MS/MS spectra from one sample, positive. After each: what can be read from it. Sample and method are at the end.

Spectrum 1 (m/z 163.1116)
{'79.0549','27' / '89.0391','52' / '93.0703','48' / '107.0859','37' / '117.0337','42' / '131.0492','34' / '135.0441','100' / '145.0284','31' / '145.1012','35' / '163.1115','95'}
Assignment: Ion formula C11H15O+; adduct and structure open. Confidence 1.00. CE 27.5.
Annotated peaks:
- 163.1115 C11H15O+ (precursor)
- 145.1012 C11H13+ (H2O lost)
- 107.0859 C8H11+ (C3H4O lost)
- 93.0703 C7H9+ (C4H6O lost)
- 89.0391 C7H5+ (C4H10O lost)
- 79.0549 C6H7+ (C5H8O lost)

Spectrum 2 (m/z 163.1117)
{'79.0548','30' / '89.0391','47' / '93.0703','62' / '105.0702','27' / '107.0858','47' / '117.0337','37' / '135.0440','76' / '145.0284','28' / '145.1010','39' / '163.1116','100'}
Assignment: Ion formula C11H15O+; adduct and structure open. Confidence 1.00. CE 27.5.
Annotated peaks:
- 163.1116 C11H15O+ (precursor)
- 145.1010 C11H13+ (H2O lost)
- 107.0858 C8H11+ (C3H4O lost)
- 105.0702 C8H9+ (C3H6O lost)
- 93.0703 C7H9+ (C4H6O lost)
- 89.0391 C7H5+ (C4H10O lost)
- 79.0548 C6H7+ (C5H8O lost)

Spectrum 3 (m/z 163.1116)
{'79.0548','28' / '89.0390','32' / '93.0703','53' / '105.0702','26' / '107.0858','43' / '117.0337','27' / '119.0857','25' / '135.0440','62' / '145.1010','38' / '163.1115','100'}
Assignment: Ion formula C11H15O+; adduct and structure open. Confidence 1.00. CE 27.5.
Annotated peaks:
- 163.1115 C11H15O+ (precursor)
- 145.1010 C11H13+ (H2O lost)
- 119.0857 C9H11+ (C2H4O lost)
- 107.0858 C8H11+ (C3H4O lost)
- 105.0702 C8H9+ (C3H6O lost)
- 93.0703 C7H9+ (C4H6O lost)
- 89.0390 C7H5+ (C4H10O lost)
- 79.0548 C6H7+ (C5H8O lost)

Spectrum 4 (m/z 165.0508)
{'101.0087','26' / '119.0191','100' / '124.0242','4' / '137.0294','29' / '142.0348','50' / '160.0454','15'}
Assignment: Likely magnesium adduct ion: MgC6H9N2O2+. Confidence 0.76. CE 27.5.

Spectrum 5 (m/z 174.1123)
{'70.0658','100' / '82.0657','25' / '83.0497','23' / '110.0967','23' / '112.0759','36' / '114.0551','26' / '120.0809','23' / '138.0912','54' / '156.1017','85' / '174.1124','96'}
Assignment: C8H16NO3+; most likely C8H15NO3 as [M+H]+. No structure assigned. Confidence 0.85. CE 27.5.
Annotated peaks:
- 174.1124 C8H16NO3+ (precursor)
- 156.1017 C8H14NO2+ (H2O lost)
- 138.0912 C8H12NO+ (2 H2O lost)
- 120.0809 C8H10N+ (3 H2O lost)
- 114.0551 C5H8NO2+ (C3H8O lost)
- 112.0759 C6H10NO+ (C2H6O2 lost)
- 110.0967 C7H12N+ (CH2O2 + H2O lost)
- 83.0497 C5H7O+ (C3H9NO2 lost)
- 82.0657 C5H8N+ (C3H8O3 lost)
- 70.0658 C4H8N+ (C4H8O3 lost)
Structure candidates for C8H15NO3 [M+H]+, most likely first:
- 20% swainsonine, OC1CN2CCCC(O)C2C1O
- 80% none of these

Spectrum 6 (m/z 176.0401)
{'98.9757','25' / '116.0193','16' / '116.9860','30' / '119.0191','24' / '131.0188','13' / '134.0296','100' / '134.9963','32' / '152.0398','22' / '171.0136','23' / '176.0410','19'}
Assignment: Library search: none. No formula scored well. Mass differences fit C2H2O to 134.0296, CH3NO to 131.0188, C2H4O2 to 116.0193. CE 27.5.

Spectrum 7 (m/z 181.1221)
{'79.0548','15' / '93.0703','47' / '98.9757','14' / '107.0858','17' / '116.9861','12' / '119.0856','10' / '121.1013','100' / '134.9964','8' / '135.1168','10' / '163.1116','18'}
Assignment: C11H17O2+; most likely C11H16O2 as [M+H]+. No structure assigned. Confidence 0.86. CE 27.5.
Annotated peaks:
- 163.1116 C11H15O+ (H2O lost)
- 135.1168 C10H15+ (CH2O2 lost)
- 121.1013 C9H13+ (C2H4O2 lost)
- 119.0856 C9H11+ (C2H6O2 lost)
- 107.0858 C8H11+ (C3H6O2 lost)
- 93.0703 C7H9+ (C4H8O2 lost)
- 79.0548 C6H7+ (C5H10O2 lost)

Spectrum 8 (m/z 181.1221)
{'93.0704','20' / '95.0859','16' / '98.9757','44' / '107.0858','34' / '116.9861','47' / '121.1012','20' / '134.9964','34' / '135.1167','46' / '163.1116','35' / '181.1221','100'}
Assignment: C11H17O2+; most likely C11H16O2 as [M+H]+. No structure assigned. Confidence 0.89. CE 27.5.
Annotated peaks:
- 181.1221 C11H17O2+ (precursor)
- 163.1116 C11H15O+ (H2O lost)
- 135.1167 C10H15+ (CH2O2 lost)
- 121.1012 C9H13+ (C2H4O2 lost)
- 107.0858 C8H11+ (C3H6O2 lost)
- 95.0859 C7H11+ (C4H6O2 lost)
- 93.0704 C7H9+ (C4H8O2 lost)

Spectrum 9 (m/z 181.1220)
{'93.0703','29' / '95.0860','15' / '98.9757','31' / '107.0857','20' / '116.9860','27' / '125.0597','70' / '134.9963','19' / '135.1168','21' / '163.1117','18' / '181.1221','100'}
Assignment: C11H17O2+; most likely C11H16O2 as [M+H]+. No structure assigned. Confidence 0.74. CE 27.5.
Annotated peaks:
- 181.1221 C11H17O2+ (precursor)
- 163.1117 C11H15O+ (H2O lost)
- 135.1168 C10H15+ (CH2O2 lost)
- 125.0597 C7H9O2+ (C4H8 lost)
- 107.0857 C8H11+ (C3H6O2 lost)
- 95.0860 C7H11+ (C4H6O2 lost)
- 93.0703 C7H9+ (C4H8O2 lost)
Structure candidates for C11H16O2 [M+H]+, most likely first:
- 9% Dihydroactinidiolide, CC1(C)CCCC2(C)OC(=O)C=C12
- 7% 4-(4-methylpent-3-enyl)-2,3-dihydropyran-6-one, CC(C)=CCCC1=CC(=O)OCC1
- 5% 3-hexyl-5-methylidenefuran-2-one, C=C1C=C(CCCCCC)C(=O)O1
- 79% none of these

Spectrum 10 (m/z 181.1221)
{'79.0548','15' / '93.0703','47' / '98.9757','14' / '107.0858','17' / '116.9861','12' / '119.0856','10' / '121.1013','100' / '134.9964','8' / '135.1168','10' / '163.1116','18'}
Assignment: C11H17O2+; most likely C11H16O2 as [M+H]+. No structure assigned. Confidence 0.86. CE 27.5.
Annotated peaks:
- 163.1116 C11H15O+ (H2O lost)
- 135.1168 C10H15+ (CH2O2 lost)
- 121.1013 C9H13+ (C2H4O2 lost)
- 119.0856 C9H11+ (C2H6O2 lost)
- 107.0858 C8H11+ (C3H6O2 lost)
- 93.0703 C7H9+ (C4H8O2 lost)
- 79.0548 C6H7+ (C5H10O2 lost)

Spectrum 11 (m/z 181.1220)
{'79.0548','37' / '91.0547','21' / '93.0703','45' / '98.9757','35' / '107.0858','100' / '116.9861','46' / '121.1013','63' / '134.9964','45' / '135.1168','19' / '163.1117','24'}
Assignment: C11H17O2+; most likely C11H16O2 as [M+H]+. No structure assigned. Confidence 0.73. CE 27.5.
Annotated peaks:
- 163.1117 C11H15O+ (H2O lost)
- 135.1168 C10H15+ (CH2O2 lost)
- 121.1013 C9H13+ (C2H4O2 lost)
- 107.0858 C8H11+ (C3H6O2 lost)
- 93.0703 C7H9+ (C4H8O2 lost)
- 91.0547 C7H7+ (C4H10O2 lost)
- 79.0548 C6H7+ (C5H10O2 lost)
Structure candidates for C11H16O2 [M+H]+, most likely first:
- 9% Dihydroactinidiolide, CC1(C)CCCC2(C)OC(=O)C=C12
- 7% 4-(4-methylpent-3-enyl)-2,3-dihydropyran-6-one, CC(C)=CCCC1=CC(=O)OCC1
- 5% 3-hexyl-5-methylidenefuran-2-one, C=C1C=C(CCCCCC)C(=O)O1
- 79% none of these

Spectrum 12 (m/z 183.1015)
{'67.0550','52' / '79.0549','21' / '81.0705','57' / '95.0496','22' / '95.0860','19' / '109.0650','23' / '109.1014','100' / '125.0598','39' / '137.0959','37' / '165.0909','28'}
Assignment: C10H15O3+; most likely C10H14O3 as [M+H]+. No structure assigned. Confidence 0.76. CE 27.5.
Annotated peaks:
- 165.0909 C10H13O2+ (H2O lost)
- 137.0959 C9H13O+ (CH2O2 lost)
- 125.0598 C7H9O2+ (C3H6O lost)
- 109.1014 C8H13+ (C2H2O3 lost)
- 109.0650 C7H9O+ (C3H6O2 lost)
- 95.0860 C7H11+ (C3H4O3 lost)
- 95.0496 C6H7O+ (C4H8O2 lost)
- 81.0705 C6H9+ (C4H6O3 lost)
- 79.0549 C6H7+ (C4H8O3 lost)
- 67.0550 C5H7+ (C5H8O3 lost)

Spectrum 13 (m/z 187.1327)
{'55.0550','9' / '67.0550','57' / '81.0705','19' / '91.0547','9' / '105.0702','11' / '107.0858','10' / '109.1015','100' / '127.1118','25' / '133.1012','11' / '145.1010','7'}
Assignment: C10H19O3+; most likely C10H18O3 as [M+H]+. No structure assigned. Confidence 0.83. CE 27.5.
Annotated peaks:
- 133.1012 C10H13+ (3 H2O lost)
- 127.1118 C8H15O+ (C2H4O2 lost)
- 109.1015 C8H13+ (C2H6O3 lost)
- 107.0858 C8H11+ (C2H8O3 lost)
- 105.0702 C8H9+ (C2H10O3 lost)
- 91.0547 C7H7+ (C3H12O3 lost)
- 81.0705 C6H9+ (C4H10O3 lost)
- 67.0550 C5H7+ (C5H12O3 lost)
- 55.0550 C4H7+ (C6H12O3 lost)

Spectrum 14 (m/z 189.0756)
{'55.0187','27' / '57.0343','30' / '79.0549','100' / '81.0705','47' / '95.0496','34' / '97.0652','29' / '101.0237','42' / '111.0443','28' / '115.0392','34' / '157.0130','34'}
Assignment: C8H13O5+; most likely C8H12O5 as [M+H]+. No structure assigned. Confidence 0.78. CE 27.5.
Annotated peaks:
- 115.0392 C5H7O3+ (C3H6O2 lost)
- 111.0443 C6H7O2+ (C2H6O3 lost)
- 101.0237 C4H5O3+ (C4H8O2 lost)
- 97.0652 C6H9O+ (C2H4O4 lost)
- 95.0496 C6H7O+ (C2H6O4 lost)
- 81.0705 C6H9+ (C2H4O5 lost)
- 79.0549 C6H7+ (C2H6O5 lost)
- 57.0343 C3H5O+ (C5H8O4 lost)
- 55.0187 C3H3O+ (C5H10O4 lost)

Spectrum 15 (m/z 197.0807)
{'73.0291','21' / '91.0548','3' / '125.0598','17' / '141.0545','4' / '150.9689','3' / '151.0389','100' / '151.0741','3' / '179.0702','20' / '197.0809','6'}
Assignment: [M+H]+ of C10H12O4; best candidate, uncertain: beta-Hydroxypropiovanillone, COc1cc(C(=O)CCO)ccc1O. Likely class: Organooxygen compounds. Confidence 0.62. CE 27.5.
Annotated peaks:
- 197.0809 C10H13O4+ (precursor)
- 179.0702 C10H11O3+ (H2O lost)
- 151.0389 C8H7O3+ (C2H6O lost)
- 125.0598 C7H9O2+ (C3H4O2 lost)
- 73.0291 C3H5O2+ (C7H8O2 lost)
Structure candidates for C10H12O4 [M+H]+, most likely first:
- 62% beta-Hydroxypropiovanillone, COc1cc(C(=O)CCO)ccc1O
- 38% none of these

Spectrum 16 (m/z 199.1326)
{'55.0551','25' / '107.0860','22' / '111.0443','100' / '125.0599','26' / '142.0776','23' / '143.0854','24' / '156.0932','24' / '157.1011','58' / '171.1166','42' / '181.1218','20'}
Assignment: Tentative composition C11H19O3+. This spectrum alone may not be enough to confirm it. Confidence 0.83. CE 27.5.
Annotated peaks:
- 181.1218 C11H17O2+ (H2O lost)
- 125.0599 C7H9O2+ (C4H10O lost)
- 111.0443 C6H7O2+ (C5H12O lost)
- 107.0860 C8H11+ (C3H8O3 lost)
- 55.0551 C4H7+ (C7H12O3 lost)

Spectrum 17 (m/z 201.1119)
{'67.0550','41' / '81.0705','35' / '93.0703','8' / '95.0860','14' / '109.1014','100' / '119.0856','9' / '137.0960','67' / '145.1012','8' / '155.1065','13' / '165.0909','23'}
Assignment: C10H17O4+; most likely C10H16O4 as [M+H]+. No structure assigned. Confidence 0.76. CE 27.5.
Annotated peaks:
- 165.0909 C10H13O2+ (2 H2O lost)
- 155.1065 C9H15O2+ (CH2O2 lost)
- 137.0960 C9H13O+ (CH2O2 + H2O lost)
- 119.0856 C9H11+ (CH6O4 lost)
- 109.1014 C8H13+ (C2H4O4 lost)
- 95.0860 C7H11+ (C3H6O4 lost)
- 93.0703 C7H9+ (C3H8O4 lost)
- 81.0705 C6H9+ (C4H8O4 lost)
- 67.0550 C5H7+ (C5H10O4 lost)

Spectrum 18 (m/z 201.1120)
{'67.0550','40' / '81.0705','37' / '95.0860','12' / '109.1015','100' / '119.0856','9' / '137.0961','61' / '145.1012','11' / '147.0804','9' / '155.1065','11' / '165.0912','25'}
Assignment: C10H17O4+; most likely C10H16O4 as [M+H]+. No structure assigned. Confidence 0.76. CE 27.5.
Annotated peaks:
- 165.0912 C10H13O2+ (2 H2O lost)
- 155.1065 C9H15O2+ (CH2O2 lost)
- 147.0804 C10H11O+ (3 H2O lost)
- 137.0961 C9H13O+ (CH2O2 + H2O lost)
- 119.0856 C9H11+ (CH6O4 lost)
- 109.1015 C8H13+ (C2H4O4 lost)
- 95.0860 C7H11+ (C3H6O4 lost)
- 81.0705 C6H9+ (C4H8O4 lost)
- 67.0550 C5H7+ (C5H10O4 lost)

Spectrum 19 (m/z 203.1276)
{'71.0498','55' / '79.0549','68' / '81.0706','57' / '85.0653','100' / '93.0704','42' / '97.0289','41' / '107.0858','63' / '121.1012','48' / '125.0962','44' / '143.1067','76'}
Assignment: C10H19O4+; most likely C10H18O4 as [M+H]+. No structure assigned. Confidence 0.83. CE 27.5.
Annotated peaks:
- 143.1067 C8H15O2+ (C2H4O2 lost)
- 125.0962 C8H13O+ (C2H6O3 lost)
- 121.1012 C9H13+ (CH6O4 lost)
- 107.0858 C8H11+ (C2H8O4 lost)
- 97.0289 C5H5O2+ (C5H14O2 lost)
- 93.0704 C7H9+ (C3H10O4 lost)
- 85.0653 C5H9O+ (C5H10O3 lost)
- 81.0706 C6H9+ (C4H10O4 lost)
- 79.0549 C6H7+ (C4H12O4 lost)
- 71.0498 C4H7O+ (C6H12O3 lost)

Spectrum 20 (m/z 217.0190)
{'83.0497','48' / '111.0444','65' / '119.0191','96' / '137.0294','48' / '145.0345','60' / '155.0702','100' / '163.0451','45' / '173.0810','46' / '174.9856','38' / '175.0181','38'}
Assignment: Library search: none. No formula scored well. Low-mass fragments fit 83.0497 C5H7O+. CE 27.5.

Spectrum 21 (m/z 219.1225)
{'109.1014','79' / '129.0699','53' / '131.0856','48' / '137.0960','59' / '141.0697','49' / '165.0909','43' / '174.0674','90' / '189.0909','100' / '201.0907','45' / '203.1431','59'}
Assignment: C10H19O5+; most likely C10H18O5 as [M+H]+. No structure assigned. CE 27.5.

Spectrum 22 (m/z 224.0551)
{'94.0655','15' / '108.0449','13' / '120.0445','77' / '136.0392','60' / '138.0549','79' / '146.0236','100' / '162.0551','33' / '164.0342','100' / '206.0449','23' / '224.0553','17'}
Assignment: Tentatively 3-[(2-carboxyacetyl)amino]benzoic acid, O=C(O)CC(=O)Nc1cccc(C(=O)O)c1 or a related isomer (C10H9NO5, [M+H]+). Confidence 0.50. CE 27.5.
Annotated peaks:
- 224.0553 C10H10NO5+ (precursor)
- 206.0449 C10H8NO4+ (H2O lost)
- 164.0342 C8H6NO3+ (C2H4O2 lost)
- 162.0551 C9H8NO2+ (CH2O3 lost)
- 138.0549 C7H8NO2+ (C3H2O3 lost)
- 136.0392 C7H6NO2+ (C3H4O3 lost)
- 120.0445 C7H6NO+ (C3H4O4 lost)
- 108.0449 C6H6NO+ (C4H4O4 lost)
- 94.0655 C6H8N+ (C4H2O5 lost)
Structure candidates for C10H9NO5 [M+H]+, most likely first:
- 22% 3-[(2-carboxyacetyl)amino]benzoic acid, O=C(O)CC(=O)Nc1cccc(C(=O)O)c1
- 5% 2-(2-carboxyacetamido)benzoic acid, O=C(O)CC(=O)Nc1ccccc1C(=O)O
- 4% 4-[(2-carboxyacetyl)amino]benzoic acid, O=C(O)CC(=O)Nc1ccc(C(=O)O)cc1
- 69% none of these

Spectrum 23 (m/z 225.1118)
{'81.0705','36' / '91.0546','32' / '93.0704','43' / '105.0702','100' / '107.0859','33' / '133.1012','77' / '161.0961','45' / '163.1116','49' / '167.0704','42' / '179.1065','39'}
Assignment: Tentative composition C12H17O4+. This spectrum alone may not be enough to confirm it. Confidence 0.70. CE 27.5.
Annotated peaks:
- 179.1065 C11H15O2+ (CH2O2 lost)
- 167.0704 C9H11O3+ (C3H6O lost)
- 163.1116 C11H15O+ (CH2O3 lost)
- 161.0961 C11H13O+ (CH2O2 + H2O lost)
- 133.1012 C10H13+ (C2H4O4 lost)
- 107.0859 C8H11+ (C4H6O4 lost)
- 105.0702 C8H9+ (C4H8O4 lost)
- 93.0704 C7H9+ (C5H8O4 lost)
- 91.0546 C7H7+ (C5H10O4 lost)
- 81.0705 C6H9+ (C6H8O4 lost)

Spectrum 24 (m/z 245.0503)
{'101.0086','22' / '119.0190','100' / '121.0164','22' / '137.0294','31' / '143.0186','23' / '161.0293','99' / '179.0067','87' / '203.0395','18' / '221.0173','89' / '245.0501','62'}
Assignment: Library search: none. No formula scored well. Mass differences fit C2H2O to 203.0395. CE 27.5.

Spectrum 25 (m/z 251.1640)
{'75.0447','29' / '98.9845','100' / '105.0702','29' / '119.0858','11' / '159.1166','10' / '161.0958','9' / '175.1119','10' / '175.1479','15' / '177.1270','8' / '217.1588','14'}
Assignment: Ion formula C15H23O3+; adduct and structure open. Some main peaks are unassigned, so the spectrum may be mixed. CE 27.5.

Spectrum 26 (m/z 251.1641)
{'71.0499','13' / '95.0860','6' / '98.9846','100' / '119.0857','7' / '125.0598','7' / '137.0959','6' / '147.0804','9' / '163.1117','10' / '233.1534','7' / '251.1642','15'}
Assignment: Ion formula C15H23O3+; adduct and structure open. Some main peaks are unassigned, so the spectrum may be mixed. CE 27.5.

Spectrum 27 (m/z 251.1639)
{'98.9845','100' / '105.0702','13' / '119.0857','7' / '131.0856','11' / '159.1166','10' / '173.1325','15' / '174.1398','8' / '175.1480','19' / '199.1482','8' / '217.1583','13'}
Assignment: Ion formula C15H23O3+; adduct and structure open. Some main peaks are unassigned, so the spectrum may be mixed. CE 27.5.

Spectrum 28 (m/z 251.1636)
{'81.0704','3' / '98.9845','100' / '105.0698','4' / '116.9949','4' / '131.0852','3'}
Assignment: Ion formula C15H23O3+; adduct and structure open. Some main peaks are unassigned, so the spectrum may be mixed. CE 27.5.

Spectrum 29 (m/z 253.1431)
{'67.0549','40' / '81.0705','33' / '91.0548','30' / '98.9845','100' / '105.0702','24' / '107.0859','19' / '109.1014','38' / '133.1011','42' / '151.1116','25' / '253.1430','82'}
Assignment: Ion formula C14H21O4+; adduct and structure open. Confidence 0.99. CE 27.5.
Annotated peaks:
- 253.1430 C14H21O4+ (precursor)
- 151.1116 C10H15O+ (C4H6O3 lost)
- 133.1011 C10H13+ (C4H8O4 lost)
- 109.1014 C8H13+ (C6H8O4 lost)
- 107.0859 C8H11+ (C6H10O4 lost)
- 105.0702 C8H9+ (C6H12O4 lost)
- 91.0548 C7H7+ (C7H14O4 lost)
- 81.0705 C6H9+ (C8H12O4 lost)
- 67.0549 C5H7+ (C9H14O4 lost)

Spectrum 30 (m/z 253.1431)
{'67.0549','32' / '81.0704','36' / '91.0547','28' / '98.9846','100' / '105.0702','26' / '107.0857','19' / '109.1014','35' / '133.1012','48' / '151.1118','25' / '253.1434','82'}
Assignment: Ion formula C14H21O4+; adduct and structure open. Confidence 0.99. CE 27.5.
Annotated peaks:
- 253.1434 C14H21O4+ (precursor)
- 151.1118 C10H15O+ (C4H6O3 lost)
- 133.1012 C10H13+ (C4H8O4 lost)
- 109.1014 C8H13+ (C6H8O4 lost)
- 107.0857 C8H11+ (C6H10O4 lost)
- 105.0702 C8H9+ (C6H12O4 lost)
- 91.0547 C7H7+ (C7H14O4 lost)
- 81.0704 C6H9+ (C8H12O4 lost)
- 67.0549 C5H7+ (C9H14O4 lost)

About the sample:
Organism listed for the study: Kadsura longipedunculata
Acquired on: Q Exactive
Project: Reference metabolome of Kadsura longipedunculata, several tissues, redundant spectra removed
